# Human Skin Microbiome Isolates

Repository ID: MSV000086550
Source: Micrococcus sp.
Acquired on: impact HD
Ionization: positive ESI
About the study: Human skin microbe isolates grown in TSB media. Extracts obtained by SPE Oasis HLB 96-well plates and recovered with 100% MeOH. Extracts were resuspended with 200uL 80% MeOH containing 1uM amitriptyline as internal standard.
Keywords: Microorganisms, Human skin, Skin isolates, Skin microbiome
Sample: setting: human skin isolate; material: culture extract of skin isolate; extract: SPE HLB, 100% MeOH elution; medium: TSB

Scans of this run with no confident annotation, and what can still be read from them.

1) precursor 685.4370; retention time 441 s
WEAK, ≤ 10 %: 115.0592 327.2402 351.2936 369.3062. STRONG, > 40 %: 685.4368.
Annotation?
Ion formula C42H63NaO4P+; adduct and structure open. Another ion of the same compound would help confirm this.

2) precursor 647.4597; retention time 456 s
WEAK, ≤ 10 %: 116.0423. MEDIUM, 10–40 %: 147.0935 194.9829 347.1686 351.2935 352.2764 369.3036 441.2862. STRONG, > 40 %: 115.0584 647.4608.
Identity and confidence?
Ion formula C42H64O3P+; adduct and structure open. This scan alone may not settle the call. Some main peaks are unassigned, so the spectrum may be mixed.

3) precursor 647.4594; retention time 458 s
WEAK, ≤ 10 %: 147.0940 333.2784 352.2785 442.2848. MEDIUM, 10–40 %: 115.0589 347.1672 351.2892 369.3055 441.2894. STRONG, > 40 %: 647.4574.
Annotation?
Ion formula C42H64O3P+; adduct and structure open. This scan alone may not settle the call.
